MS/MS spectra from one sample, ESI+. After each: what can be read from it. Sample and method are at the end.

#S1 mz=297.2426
strong (>30%): 169.121 279.233 [C18H31O2+ (loss of H2O)]
medium (5-30%): 81.068 83.084 95.084 109.102 111.114 119.083 121.101 [C9H13+ (loss of C9H20O3)] 123.118 [C9H15+ (loss of C9H18O3)] 127.114 137.132 [C10H17+ (loss of C8H16O3)] 153.126 155.143 [C10H19O+ (loss of C8H14O2)] 170.126 209.154 [C13H21O2+ (loss of C5H12O)] 233.229 251.235 261.220 280.234
weak (<5%): 99.081 [C6H11O+ (loss of C12H22O2)] 110.097 135.115 147.121 149.135 158.924 173.132 175.111 219.212 235.098 243.216 255.148 262.166 273.165 294.143 297.243 [C18H33O3+ (precursor)]
The ion is C18H33O3+. This scan alone may not settle the call. (p = 0.98). It comes off at 370 s.

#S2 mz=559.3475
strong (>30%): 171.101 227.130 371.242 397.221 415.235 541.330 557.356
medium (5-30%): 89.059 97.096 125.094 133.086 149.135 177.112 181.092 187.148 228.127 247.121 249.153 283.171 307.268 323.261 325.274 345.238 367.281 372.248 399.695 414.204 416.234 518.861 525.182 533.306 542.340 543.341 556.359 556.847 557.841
Ion formula probably C29H51O10+. This scan alone may not settle the call. It comes off at 370 s.

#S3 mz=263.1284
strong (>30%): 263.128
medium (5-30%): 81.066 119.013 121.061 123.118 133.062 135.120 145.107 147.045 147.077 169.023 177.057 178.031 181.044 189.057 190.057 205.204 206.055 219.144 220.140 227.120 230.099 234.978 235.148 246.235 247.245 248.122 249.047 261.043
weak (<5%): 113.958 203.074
The ion is C15H19O4+. This scan alone may not settle the call. It comes off at 372 s.

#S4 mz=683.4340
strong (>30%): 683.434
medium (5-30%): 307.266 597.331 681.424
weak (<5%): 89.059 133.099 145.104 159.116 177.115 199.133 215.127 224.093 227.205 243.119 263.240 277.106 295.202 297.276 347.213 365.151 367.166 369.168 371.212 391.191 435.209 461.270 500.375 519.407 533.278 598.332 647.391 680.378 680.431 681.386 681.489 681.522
Ion formula probably C37H63O11+. This scan alone may not settle the call. It comes off at 372 s.

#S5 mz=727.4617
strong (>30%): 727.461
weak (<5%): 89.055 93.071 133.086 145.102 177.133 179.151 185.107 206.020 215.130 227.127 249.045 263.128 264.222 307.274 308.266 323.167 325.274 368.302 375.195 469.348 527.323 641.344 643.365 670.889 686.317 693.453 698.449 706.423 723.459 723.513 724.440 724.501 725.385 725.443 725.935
Ion formula probably C39H67O12+. This scan alone may not settle the call. It comes off at 373 s.

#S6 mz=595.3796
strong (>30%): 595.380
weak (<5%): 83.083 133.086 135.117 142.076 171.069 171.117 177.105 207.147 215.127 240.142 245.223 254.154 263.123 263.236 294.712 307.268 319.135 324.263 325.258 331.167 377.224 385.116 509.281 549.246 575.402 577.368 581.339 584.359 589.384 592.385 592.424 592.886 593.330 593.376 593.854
Ion formula probably C31H56NaO9+. Another ion of the same compound would help confirm this. It comes off at 375 s.

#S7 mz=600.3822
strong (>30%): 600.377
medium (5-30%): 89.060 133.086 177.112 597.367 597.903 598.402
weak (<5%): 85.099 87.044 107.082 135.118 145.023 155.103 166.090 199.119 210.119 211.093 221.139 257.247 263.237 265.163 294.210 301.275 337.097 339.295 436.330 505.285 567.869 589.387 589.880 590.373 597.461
Small ions: 133.086 C6H13O3+, 89.060 C4H9O2+, 87.044 C4H7O2+. Commonly read as 133.086 (polyethylene glycol unit), 89.060 (polyethylene glycol unit), though other structures fit. It comes off at 376 s.

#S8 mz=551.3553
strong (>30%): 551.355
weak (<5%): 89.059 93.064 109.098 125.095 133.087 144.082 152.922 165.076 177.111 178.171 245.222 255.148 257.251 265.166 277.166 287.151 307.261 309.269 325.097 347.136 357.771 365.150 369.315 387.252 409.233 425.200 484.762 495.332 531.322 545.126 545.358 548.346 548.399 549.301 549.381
Ion formula probably C29H52NaO8+. Another ion of the same compound would help confirm this. It comes off at 376 s.

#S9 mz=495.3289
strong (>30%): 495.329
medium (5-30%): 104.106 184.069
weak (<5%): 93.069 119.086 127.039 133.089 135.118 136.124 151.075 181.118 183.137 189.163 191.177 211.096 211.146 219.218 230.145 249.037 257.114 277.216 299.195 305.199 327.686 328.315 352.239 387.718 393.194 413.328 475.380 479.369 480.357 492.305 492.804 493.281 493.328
Small ions: 127.039 C6H7O3+, 119.086 C9H11+. It comes off at 377 s.

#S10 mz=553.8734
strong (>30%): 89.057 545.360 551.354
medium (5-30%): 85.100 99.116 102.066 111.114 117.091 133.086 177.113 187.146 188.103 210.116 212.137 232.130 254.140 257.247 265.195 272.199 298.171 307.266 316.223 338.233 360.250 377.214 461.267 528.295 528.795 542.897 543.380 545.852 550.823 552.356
Small ions: 133.086 C6H13O3+, 117.091 C6H13O2+, 102.066 C3H8N3O+. Commonly read as 133.086 (polyethylene glycol unit), though other structures fit. It comes off at 378 s.

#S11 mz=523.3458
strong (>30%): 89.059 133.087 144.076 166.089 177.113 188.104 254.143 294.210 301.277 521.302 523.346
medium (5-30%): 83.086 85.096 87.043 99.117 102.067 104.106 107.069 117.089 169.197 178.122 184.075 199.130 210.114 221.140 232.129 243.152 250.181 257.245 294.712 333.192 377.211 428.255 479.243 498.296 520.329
Small ions: 144.076 C5H10N3O2+, 104.106 C5H14NO+, 99.117 C7H15+, 87.043 C4H7O2+, 83.086 C6H11+. Commonly read as 104.106 (choline), though other structures fit. It comes off at 378 s.

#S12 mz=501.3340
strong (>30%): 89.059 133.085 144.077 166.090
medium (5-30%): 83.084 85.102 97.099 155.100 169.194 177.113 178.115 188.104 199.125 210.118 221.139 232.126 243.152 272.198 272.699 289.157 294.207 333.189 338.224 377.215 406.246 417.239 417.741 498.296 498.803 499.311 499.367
Small ions: 144.077 C5H10N3O2+, 85.102 C6H13+. It comes off at 379 s.

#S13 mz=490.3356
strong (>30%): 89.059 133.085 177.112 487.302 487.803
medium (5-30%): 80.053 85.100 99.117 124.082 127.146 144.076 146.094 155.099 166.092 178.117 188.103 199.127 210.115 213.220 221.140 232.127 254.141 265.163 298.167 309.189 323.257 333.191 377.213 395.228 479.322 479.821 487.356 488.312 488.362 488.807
Small ions: 144.076 C5H10N3O2+, 99.117 C7H15+. It comes off at 379 s.

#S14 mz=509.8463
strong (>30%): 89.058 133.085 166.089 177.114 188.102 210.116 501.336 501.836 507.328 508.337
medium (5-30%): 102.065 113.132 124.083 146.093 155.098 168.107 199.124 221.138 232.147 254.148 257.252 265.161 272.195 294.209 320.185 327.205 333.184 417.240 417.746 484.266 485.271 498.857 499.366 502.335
Small ions: 113.132 C8H17+, 102.065 C3H8N3O+. It comes off at 379 s.

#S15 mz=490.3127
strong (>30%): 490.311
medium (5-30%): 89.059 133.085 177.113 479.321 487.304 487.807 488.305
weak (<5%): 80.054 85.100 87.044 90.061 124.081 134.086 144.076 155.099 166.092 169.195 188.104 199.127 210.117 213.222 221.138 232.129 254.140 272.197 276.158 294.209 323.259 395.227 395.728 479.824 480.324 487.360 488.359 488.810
Small ions: 169.195 C12H25+, 144.076 C5H10N3O2+, 87.044 C4H7O2+, 85.100 C6H13+. It comes off at 379 s.

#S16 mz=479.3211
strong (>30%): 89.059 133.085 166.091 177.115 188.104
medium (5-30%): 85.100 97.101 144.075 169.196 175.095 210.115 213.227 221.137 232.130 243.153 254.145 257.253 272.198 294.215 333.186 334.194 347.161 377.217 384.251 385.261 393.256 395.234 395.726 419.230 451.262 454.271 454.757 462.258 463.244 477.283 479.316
Small ions: 97.101 C7H13+, 89.059 C4H9O2+. Commonly read as 89.059 (polyethylene glycol unit), though other structures fit. It comes off at 380 s.
